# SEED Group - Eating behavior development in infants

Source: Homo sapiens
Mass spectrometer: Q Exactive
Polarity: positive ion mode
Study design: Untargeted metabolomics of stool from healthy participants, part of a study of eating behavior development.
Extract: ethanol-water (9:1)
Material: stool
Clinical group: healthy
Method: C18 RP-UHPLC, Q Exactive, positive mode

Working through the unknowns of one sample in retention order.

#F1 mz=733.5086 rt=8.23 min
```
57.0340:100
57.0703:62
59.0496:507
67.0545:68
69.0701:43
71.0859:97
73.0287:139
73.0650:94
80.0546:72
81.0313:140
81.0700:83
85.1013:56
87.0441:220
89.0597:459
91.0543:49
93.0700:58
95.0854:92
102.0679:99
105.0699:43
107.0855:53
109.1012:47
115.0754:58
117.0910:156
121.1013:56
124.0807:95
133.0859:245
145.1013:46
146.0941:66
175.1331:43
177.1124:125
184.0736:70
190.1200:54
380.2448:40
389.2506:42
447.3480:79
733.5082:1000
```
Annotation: Ion C37H74NaO12+, likely [M+Na]+ of C37H74O12; structure open. Another ion of the same compound would help confirm this.
Annotated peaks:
- m/z 733.5082 C37H74NaO12+ (precursor)
- m/z 389.2506 C18H38NaO7+
- m/z 184.0736 C9H12O4+•
- m/z 177.1124 C8H17O4+
- m/z 175.1331 C9H19O3+
- m/z 145.1013 C11H13+
- m/z 121.1013 C9H13+
- m/z 117.0910 C6H13O2+
- m/z 115.0754 C6H11O2+
- m/z 109.1012 C8H13+
- m/z 107.0855 C8H11+
- m/z 105.0699 C8H9+
- m/z 95.0854 C7H11+
- m/z 93.0700 C7H9+
- m/z 91.0543 C7H7+
- m/z 89.0597 C4H9O2+
- m/z 87.0441 C4H7O2+
- m/z 85.1013 C6H13+
- m/z 81.0700 C6H9+
- m/z 81.0313 C3H6NaO+
- m/z 73.0650 C4H9O+
- m/z 73.0287 C3H5O2+
- m/z 71.0859 C5H11+
- m/z 69.0701 C5H9+
- m/z 67.0545 C5H7+
- m/z 59.0496 C3H7O+
- m/z 57.0703 C4H9+
- m/z 57.0340 C3H5O+

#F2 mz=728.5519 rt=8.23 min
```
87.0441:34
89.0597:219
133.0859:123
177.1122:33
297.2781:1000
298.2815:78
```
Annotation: Ion C37H78NO12+, likely [M+NH4]+ of C37H74O12; structure open.
Possible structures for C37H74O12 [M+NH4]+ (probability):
- CCCCCCCCCCCCCCCCC(=O)OCCOCCOCCOCCOCCOCCOCCOCCOCCOCCO (in silico) 0.19
- something else 0.81
Annotated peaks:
- m/z 297.2781 C19H37O2+
- m/z 89.0597 C4H9O2+

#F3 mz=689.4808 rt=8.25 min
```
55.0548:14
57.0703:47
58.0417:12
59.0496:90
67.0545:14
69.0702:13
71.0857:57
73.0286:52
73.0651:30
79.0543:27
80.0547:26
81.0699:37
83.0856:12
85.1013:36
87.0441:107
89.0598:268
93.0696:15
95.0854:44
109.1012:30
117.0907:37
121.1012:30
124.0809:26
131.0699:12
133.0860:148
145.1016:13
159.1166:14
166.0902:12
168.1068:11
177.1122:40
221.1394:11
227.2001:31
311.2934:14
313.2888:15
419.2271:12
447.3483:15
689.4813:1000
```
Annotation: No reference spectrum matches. Ranked ion formulas (unconfirmed): C37H69O11+ (90% of fragment height). By mass alone: 159.1166 C12H15+, 121.1012 C9H13+, 109.1012 C8H13+, 95.0854 C7H11+, 93.0696 C7H9+, 89.0598 C4H9O2+, 87.0441 C4H7O2+, 85.1013 C6H13+, 81.0699 C6H9+, 79.0543 C6H7+, 73.0651 C4H9O+, 73.0286 C3H5O2+, 71.0857 C5H11+, 67.0545 C5H7+, 59.0496 C3H7O+, 57.0703 C4H9+, 55.0548 C4H7+.

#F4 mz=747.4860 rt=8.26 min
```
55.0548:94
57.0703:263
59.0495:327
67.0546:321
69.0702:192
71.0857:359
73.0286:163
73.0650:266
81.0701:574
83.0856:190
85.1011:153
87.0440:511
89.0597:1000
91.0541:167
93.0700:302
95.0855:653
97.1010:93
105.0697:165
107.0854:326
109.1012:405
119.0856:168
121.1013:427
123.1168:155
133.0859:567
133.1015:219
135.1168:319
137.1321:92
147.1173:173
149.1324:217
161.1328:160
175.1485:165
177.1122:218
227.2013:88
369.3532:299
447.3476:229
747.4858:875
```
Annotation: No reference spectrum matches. Ranked ion formulas (unconfirmed): C39H71O13+ (100% of fragment height). By mass alone: 161.1328 C12H17+, 149.1324 C11H17+, 147.1173 C11H15+, 137.1321 C10H17+, 135.1168 C10H15+, 123.1168 C9H15+, 121.1013 C9H13+, 119.0856 C9H11+, 109.1012 C8H13+, 107.0854 C8H11+, 105.0697 C8H9+, 97.1010 C7H13+, 95.0855 C7H11+, 93.0700 C7H9+, 91.0541 C7H7+, 89.0597 C4H9O2+, 87.0440 C4H7O2+, 85.1011 C6H13+, 83.0856 C6H11+, 81.0701 C6H9+, 73.0650 C4H9O+, 73.0286 C3H5O2+, 71.0857 C5H11+, 69.0702 C5H9+, 67.0546 C5H7+, 59.0495 C3H7O+, 57.0703 C4H9+, 55.0548 C4H7+.

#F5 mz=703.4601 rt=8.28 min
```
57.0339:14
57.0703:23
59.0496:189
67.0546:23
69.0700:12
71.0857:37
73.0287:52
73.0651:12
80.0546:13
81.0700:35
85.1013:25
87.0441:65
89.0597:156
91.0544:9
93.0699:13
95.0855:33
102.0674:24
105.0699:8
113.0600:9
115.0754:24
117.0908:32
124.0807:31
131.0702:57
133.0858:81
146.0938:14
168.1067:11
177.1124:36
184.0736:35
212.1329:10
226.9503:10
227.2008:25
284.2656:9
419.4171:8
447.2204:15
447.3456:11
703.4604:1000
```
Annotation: Ion C35H68NaO12+, likely [M+Na]+ of C35H68O12; structure open. Another ion of the same compound would help confirm this.
Annotated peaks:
- m/z 703.4604 C35H68NaO12+ (precursor)
- m/z 447.3456 C26H48NaO4+
- m/z 447.2204 C19H36NaO10+
- m/z 227.2008 C14H27O2+
- m/z 184.0736 C9H12O4+•
- m/z 177.1124 C8H17O4+
- m/z 131.0702 C6H11O3+
- m/z 117.0908 C6H13O2+
- m/z 115.0754 C6H11O2+
- m/z 113.0600 C6H9O2+
- m/z 105.0699 C8H9+
- m/z 95.0855 C7H11+
- m/z 93.0699 C7H9+
- m/z 91.0544 C7H7+
- m/z 89.0597 C4H9O2+
- m/z 87.0441 C4H7O2+
- m/z 85.1013 C6H13+
- m/z 81.0700 C6H9+
- m/z 73.0651 C4H9O+
- m/z 73.0287 C3H5O2+
- m/z 71.0857 C5H11+
- m/z 69.0700 C5H9+
- m/z 67.0546 C5H7+
- m/z 59.0496 C3H7O+
- m/z 57.0703 C4H9+
- m/z 57.0339 C3H5O+

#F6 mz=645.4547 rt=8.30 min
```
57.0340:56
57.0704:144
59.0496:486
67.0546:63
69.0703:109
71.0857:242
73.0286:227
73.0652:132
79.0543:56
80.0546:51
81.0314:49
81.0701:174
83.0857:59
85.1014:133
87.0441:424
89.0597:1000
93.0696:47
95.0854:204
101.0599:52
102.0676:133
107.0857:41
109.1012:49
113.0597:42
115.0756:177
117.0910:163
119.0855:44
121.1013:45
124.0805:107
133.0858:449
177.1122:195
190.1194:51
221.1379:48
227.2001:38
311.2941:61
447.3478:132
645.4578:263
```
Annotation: Ion C33H66NaO10+, likely [M+Na]+ of C33H66O10; structure open. Another ion of the same compound would help confirm this.
Annotated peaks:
- m/z 645.4578 C33H66NaO10+ (precursor)
- m/z 311.2941 C20H39O2+
- m/z 221.1379 C10H21O5+
- m/z 177.1122 C8H17O4+
- m/z 121.1013 C9H13+
- m/z 119.0855 C9H11+
- m/z 117.0910 C6H13O2+
- m/z 115.0756 C6H11O2+
- m/z 113.0597 C6H9O2+
- m/z 109.1012 C8H13+
- m/z 107.0857 C8H11+
- m/z 101.0599 C5H9O2+
- m/z 95.0854 C7H11+
- m/z 93.0696 C7H9+
- m/z 89.0597 C4H9O2+
- m/z 87.0441 C4H7O2+
- m/z 85.1014 C6H13+
- m/z 83.0857 C6H11+
- m/z 81.0701 C6H9+
- m/z 81.0314 C3H6NaO+
- m/z 79.0543 C6H7+
- m/z 73.0652 C4H9O+
- m/z 73.0286 C3H5O2+
- m/z 71.0857 C5H11+
- m/z 69.0703 C5H9+
- m/z 67.0546 C5H7+
- m/z 59.0496 C3H7O+
- m/z 57.0704 C4H9+
- m/z 57.0340 C3H5O+

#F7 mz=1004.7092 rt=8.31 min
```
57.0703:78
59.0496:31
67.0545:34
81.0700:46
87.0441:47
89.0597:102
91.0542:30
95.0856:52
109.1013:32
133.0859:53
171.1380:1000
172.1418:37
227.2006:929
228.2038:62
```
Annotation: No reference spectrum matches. No formula scored well. By mass alone: 171.1380 C10H19O2+, 95.0856 C7H11+, 89.0597 C4H9O2+, 57.0703 C4H9+.

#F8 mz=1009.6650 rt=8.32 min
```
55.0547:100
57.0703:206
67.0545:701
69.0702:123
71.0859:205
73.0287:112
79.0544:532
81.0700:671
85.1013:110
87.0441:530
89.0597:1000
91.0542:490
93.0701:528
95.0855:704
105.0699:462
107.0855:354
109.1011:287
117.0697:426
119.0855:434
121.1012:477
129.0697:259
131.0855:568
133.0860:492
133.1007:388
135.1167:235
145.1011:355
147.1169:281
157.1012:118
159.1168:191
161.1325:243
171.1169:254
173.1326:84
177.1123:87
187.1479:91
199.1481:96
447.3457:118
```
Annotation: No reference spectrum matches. No formula scored well. By mass alone: 173.1326 C13H17+, 171.1169 C13H15+, 161.1325 C12H17+, 159.1168 C12H15+, 157.1012 C12H13+, 147.1169 C11H15+, 145.1011 C11H13+, 135.1167 C10H15+, 131.0855 C10H11+, 129.0697 C10H9+, 121.1012 C9H13+, 119.0855 C9H11+, 117.0697 C9H9+, 109.1011 C8H13+, 107.0855 C8H11+, 105.0699 C8H9+, 95.0855 C7H11+, 93.0701 C7H9+, 91.0542 C7H7+, 89.0597 C4H9O2+, 87.0441 C4H7O2+, 85.1013 C6H13+, 81.0700 C6H9+, 79.0544 C6H7+, 73.0287 C3H5O2+, 71.0859 C5H11+, 69.0702 C5H9+, 67.0545 C5H7+, 57.0703 C4H9+, 55.0547 C4H7+.

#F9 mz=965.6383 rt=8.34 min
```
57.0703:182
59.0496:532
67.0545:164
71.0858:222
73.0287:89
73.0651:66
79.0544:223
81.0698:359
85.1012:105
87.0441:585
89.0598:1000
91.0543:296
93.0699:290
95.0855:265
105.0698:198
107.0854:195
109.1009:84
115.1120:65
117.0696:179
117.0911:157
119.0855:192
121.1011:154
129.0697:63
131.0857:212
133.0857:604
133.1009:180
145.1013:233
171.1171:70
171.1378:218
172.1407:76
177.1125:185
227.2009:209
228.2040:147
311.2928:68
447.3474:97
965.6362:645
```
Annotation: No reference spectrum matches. No formula scored well. By mass alone: 171.1171 C13H15+, 145.1013 C11H13+, 131.0857 C10H11+, 129.0697 C10H9+, 121.1011 C9H13+, 119.0855 C9H11+, 117.0911 C6H13O2+, 117.0696 C9H9+, 115.1120 C7H15O+, 109.1009 C8H13+, 107.0854 C8H11+, 105.0698 C8H9+, 95.0855 C7H11+, 93.0699 C7H9+, 91.0543 C7H7+, 89.0598 C4H9O2+, 87.0441 C4H7O2+, 85.1012 C6H13+, 81.0698 C6H9+, 79.0544 C6H7+, 73.0651 C4H9O+, 73.0287 C3H5O2+, 71.0858 C5H11+, 67.0545 C5H7+, 59.0496 C3H7O+, 57.0703 C4H9+.

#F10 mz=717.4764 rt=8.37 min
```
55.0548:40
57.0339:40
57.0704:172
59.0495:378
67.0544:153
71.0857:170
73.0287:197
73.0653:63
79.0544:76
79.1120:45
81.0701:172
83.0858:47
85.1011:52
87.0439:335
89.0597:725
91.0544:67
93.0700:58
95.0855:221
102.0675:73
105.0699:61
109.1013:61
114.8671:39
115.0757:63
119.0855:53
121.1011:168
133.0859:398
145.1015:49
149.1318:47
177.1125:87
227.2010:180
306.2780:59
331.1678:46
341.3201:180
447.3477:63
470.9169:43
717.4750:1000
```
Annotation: Ion C36H70NaO12+, likely [M+Na]+ of C36H70O12; structure open. This scan alone may not settle the call.
Possible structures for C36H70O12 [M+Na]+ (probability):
- CCCCCCCCCCCCCCCCCC(=O)OCCOCCOCCOCCOCCOCCOCCOCCOCC(=O)O 0.31
- something else 0.69
Annotated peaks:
- m/z 717.4750 C36H70NaO12+ (precursor)
- m/z 341.3201 C25H41+
- m/z 227.2010 C14H27O2+
- m/z 177.1125 C8H17O4+
- m/z 149.1318 C11H17+
- m/z 145.1015 C11H13+
- m/z 121.1011 C9H13+
- m/z 119.0855 C9H11+
- m/z 115.0757 C6H11O2+
- m/z 109.1013 C8H13+
- m/z 105.0699 C8H9+
- m/z 95.0855 C7H11+
- m/z 93.0700 C7H9+
- m/z 91.0544 C7H7+
- m/z 89.0597 C4H9O2+
- m/z 87.0439 C4H7O2+
- m/z 85.1011 C6H13+
- m/z 83.0858 C6H11+
- m/z 81.0701 C6H9+
- m/z 79.0544 C6H7+
- m/z 73.0653 C4H9O+
- m/z 73.0287 C3H5O2+
- m/z 71.0857 C5H11+
- m/z 67.0544 C5H7+
- m/z 59.0495 C3H7O+
- m/z 57.0704 C4H9+
- m/z 57.0339 C3H5O+
- m/z 55.0548 C4H7+

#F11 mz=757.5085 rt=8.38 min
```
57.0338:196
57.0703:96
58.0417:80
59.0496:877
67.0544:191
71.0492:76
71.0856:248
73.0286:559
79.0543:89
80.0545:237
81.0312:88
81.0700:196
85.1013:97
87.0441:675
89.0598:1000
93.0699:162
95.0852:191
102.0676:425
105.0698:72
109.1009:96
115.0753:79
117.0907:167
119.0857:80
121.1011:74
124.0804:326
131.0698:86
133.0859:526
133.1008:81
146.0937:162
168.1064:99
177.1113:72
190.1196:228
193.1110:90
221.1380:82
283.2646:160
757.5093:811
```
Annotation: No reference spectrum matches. Ranked ion formulas (unconfirmed): C41H73O12+ (84% of fragment height). By mass alone: 121.1011 C9H13+, 119.0857 C9H11+, 115.0753 C6H11O2+, 109.1009 C8H13+, 105.0698 C8H9+, 95.0852 C7H11+, 93.0699 C7H9+, 89.0598 C4H9O2+, 87.0441 C4H7O2+, 85.1013 C6H13+, 81.0700 C6H9+, 79.0543 C6H7+, 73.0286 C3H5O2+, 71.0856 C5H11+, 71.0492 C4H7O+, 67.0544 C5H7+, 59.0496 C3H7O+, 57.0703 C4H9+, 57.0338 C3H5O+.

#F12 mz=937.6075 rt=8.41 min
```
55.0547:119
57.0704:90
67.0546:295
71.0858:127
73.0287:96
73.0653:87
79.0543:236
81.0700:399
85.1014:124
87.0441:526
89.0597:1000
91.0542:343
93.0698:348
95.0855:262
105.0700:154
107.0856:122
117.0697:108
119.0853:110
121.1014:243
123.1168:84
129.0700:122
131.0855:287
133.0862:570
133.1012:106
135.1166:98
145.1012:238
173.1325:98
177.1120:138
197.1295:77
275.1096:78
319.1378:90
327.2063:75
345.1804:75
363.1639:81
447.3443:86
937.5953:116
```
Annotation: Ion C46H90NaO17+, likely [M+Na]+ of C46H90O17; structure open. Class: Carboxylic acids and derivatives. Another ion of the same compound would help confirm this.
Annotated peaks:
- m/z 447.3443 C26H48NaO4+
- m/z 275.1096 C10H20NaO7+
- m/z 177.1120 C8H17O4+
- m/z 173.1325 C13H17+
- m/z 145.1012 C11H13+
- m/z 135.1166 C10H15+
- m/z 131.0855 C10H11+
- m/z 129.0700 C10H9+
- m/z 123.1168 C9H15+
- m/z 121.1014 C9H13+
- m/z 119.0853 C9H11+
- m/z 117.0697 C9H9+
- m/z 107.0856 C8H11+
- m/z 105.0700 C8H9+
- m/z 95.0855 C7H11+
- m/z 93.0698 C7H9+
- m/z 91.0542 C7H7+
- m/z 89.0597 C4H9O2+
- m/z 87.0441 C4H7O2+
- m/z 85.1014 C6H13+
- m/z 81.0700 C6H9+
- m/z 79.0543 C6H7+
- m/z 73.0653 C4H9O+
- m/z 73.0287 C3H5O2+
- m/z 71.0858 C5H11+
- m/z 67.0546 C5H7+
- m/z 57.0704 C4H9+
- m/z 55.0547 C4H7+

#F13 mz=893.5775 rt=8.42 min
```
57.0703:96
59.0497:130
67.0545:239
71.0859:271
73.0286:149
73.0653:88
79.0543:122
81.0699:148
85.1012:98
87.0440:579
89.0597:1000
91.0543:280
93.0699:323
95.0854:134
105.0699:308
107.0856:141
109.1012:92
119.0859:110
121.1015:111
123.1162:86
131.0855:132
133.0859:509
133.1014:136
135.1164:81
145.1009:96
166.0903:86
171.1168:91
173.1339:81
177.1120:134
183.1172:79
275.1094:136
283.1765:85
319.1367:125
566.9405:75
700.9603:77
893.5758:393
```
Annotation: [M+Na]+ of C44H86O16; a weak lead is CCCCCCCCCCCCCCCCCC(=O)OCCOCCOCCOCCOCCOCCOCCOCCOCCOCCOCCOCCOCC(=O)O or something close to it. Another ion of the same compound would help confirm this.
Annotated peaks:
- m/z 893.5758 C44H86NaO16+ (precursor)
- m/z 319.1367 C12H24NaO8+
- m/z 283.1765 C12H27O7+
- m/z 275.1094 C10H20NaO7+
- m/z 183.1172 C14H15+
- m/z 177.1120 C8H17O4+
- m/z 171.1168 C13H15+
- m/z 145.1009 C11H13+
- m/z 135.1164 C10H15+
- m/z 131.0855 C10H11+
- m/z 123.1162 C9H15+
- m/z 121.1015 C9H13+
- m/z 119.0859 C9H11+
- m/z 109.1012 C8H13+
- m/z 107.0856 C8H11+
- m/z 105.0699 C8H9+
- m/z 95.0854 C7H11+
- m/z 93.0699 C7H9+
- m/z 91.0543 C7H7+
- m/z 89.0597 C4H9O2+
- m/z 87.0440 C4H7O2+
- m/z 85.1012 C6H13+
- m/z 81.0699 C6H9+
- m/z 79.0543 C6H7+
- m/z 73.0653 C4H9O+
- m/z 73.0286 C3H5O2+
- m/z 71.0859 C5H11+
- m/z 67.0545 C5H7+
- m/z 59.0497 C3H7O+
- m/z 57.0703 C4H9+

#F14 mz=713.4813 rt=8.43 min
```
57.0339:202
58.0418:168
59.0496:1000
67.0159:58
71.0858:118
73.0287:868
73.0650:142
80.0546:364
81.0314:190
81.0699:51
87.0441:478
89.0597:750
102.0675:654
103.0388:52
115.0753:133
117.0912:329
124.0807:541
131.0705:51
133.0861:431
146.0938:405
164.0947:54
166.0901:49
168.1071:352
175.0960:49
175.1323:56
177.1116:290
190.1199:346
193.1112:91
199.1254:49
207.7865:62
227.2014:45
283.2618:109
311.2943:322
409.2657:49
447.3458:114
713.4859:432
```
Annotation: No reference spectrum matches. No formula scored well. By mass alone: 131.0705 C6H11O3+, 117.0912 C6H13O2+, 115.0753 C6H11O2+, 103.0388 C4H7O3+, 89.0597 C4H9O2+, 87.0441 C4H7O2+, 81.0699 C6H9+, 73.0650 C4H9O+, 73.0287 C3H5O2+, 71.0858 C5H11+, 59.0496 C3H7O+, 57.0339 C3H5O+.

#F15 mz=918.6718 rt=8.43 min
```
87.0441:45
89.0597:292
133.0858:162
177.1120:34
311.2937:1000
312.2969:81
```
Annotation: Likely CCCCCCCCCCCCCCCCCC(=O)OCCOCCOCCOCCOCCOCCOCCOCCOCCOCCOCCOCCOCCOCCO or a close isomer (C46H92O16, [M+NH4]+). Class: Fatty Acyls.
Possible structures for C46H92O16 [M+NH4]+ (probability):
- CCCCCCCCCCCCCCCCCC(=O)OCCOCCOCCOCCOCCOCCOCCOCCOCCOCCOCCOCCOCCOCCO 0.70
- something else 0.30
Annotated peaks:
- m/z 311.2937 C20H39O2+
- m/z 89.0597 C4H9O2+
- m/z 87.0441 C4H7O2+
